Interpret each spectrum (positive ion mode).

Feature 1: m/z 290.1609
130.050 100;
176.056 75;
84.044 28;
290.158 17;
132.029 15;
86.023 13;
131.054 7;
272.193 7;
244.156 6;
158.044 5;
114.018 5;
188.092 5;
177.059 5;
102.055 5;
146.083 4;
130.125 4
Likely formula C13H23NO6 ([M+H]+, ion C13H24NO6+). Likely class: Carboxylic acids and derivatives. It comes off at 2.8 min.
Fragment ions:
290.158 = C13H24NO6+ precursor
188.092 = C8H14NO4+
176.056 = C6H10NO5+
158.044 = C6H8NO4+
132.029 = C4H6NO4+
130.050 = C5H8NO3+
114.018 = C4H4NO3+
102.055 = C4H8NO2+
86.023 = C3H4NO2+
84.044 = C4H6NO+

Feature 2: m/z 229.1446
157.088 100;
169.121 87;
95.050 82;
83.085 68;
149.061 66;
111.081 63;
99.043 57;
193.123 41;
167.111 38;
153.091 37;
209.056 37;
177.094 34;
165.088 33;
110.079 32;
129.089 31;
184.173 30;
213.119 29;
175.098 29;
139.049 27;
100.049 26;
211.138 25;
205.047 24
Ion formula probably C12H21O4+. Some main peaks are unassigned, so the spectrum may be mixed. It comes off at 2.8 min.

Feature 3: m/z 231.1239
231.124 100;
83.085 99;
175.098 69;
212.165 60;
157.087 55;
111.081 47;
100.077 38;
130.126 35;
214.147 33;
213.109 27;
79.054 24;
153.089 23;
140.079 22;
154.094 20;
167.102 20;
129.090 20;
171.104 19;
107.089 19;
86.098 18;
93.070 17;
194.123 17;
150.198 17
Low-mass fragments fit 157.087 C8H13O3+, 111.081 C7H11O+, 93.070 C7H9+, 79.054 C6H7+. It comes off at 2.8 min.

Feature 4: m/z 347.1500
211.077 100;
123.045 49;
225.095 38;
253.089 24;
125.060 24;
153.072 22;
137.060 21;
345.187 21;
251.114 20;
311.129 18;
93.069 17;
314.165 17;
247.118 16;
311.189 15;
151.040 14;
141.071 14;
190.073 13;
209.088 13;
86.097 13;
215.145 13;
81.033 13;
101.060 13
Losses from the precursor: 2 H2O to 311.129. Low-mass fragments fit 86.097 C5H12N+. It comes off at 2.8 min.

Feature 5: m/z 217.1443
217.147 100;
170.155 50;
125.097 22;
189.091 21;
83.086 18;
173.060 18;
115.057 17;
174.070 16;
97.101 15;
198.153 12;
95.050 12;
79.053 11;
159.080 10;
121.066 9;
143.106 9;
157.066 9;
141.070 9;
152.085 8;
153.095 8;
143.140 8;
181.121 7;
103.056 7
Low-mass fragments fit 125.097 C8H13O+, 97.101 C7H13+, 83.086 C6H11+. It comes off at 2.8 min.

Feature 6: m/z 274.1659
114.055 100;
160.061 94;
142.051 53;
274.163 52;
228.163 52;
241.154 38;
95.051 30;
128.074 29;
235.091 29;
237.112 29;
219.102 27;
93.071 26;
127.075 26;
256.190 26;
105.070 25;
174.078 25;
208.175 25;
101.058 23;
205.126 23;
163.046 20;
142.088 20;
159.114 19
Low-mass fragments fit 174.078 C8H8N5+, 160.061 C6H10NO4+, 114.055 C5H8NO2+, 93.071 C7H9+. It comes off at 2.8 min.

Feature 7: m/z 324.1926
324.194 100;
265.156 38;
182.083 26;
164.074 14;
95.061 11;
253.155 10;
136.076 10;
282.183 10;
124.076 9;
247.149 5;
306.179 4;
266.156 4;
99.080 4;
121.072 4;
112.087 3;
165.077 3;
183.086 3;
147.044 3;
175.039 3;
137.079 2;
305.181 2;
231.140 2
Ion formula probably C16H26N3O4+. It comes off at 2.8 min.
Fragment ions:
324.194 = C16H26N3O4+ precursor
282.183 = C14H24N3O3+
265.156 = C14H21N2O3+
253.155 = C13H21N2O3+
182.083 = C9H12NO3+
175.039 = C10H7O3+
147.044 = C9H7O2+
136.076 = C8H10NO+
124.076 = C7H10NO+
112.087 = C5H10N3+
99.080 = C6H11O+
95.061 = C5H7N2+

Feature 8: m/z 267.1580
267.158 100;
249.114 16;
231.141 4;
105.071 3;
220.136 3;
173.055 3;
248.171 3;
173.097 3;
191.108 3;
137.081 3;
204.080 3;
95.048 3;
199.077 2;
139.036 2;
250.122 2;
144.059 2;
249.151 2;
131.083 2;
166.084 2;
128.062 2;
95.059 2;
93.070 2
Low-mass fragments fit 105.071 C8H9+, 93.070 C7H9+. It comes off at 2.8 min.

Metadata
Organism: Homo sapiens
Instrument: maXis
Preparation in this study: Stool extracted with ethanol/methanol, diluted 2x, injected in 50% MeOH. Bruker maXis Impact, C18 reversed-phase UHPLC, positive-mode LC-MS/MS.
Material: stool
Extract: 90% EtOH
Treatment: antibiotic use within <1 week
Clinical group: vaginal birth
Project: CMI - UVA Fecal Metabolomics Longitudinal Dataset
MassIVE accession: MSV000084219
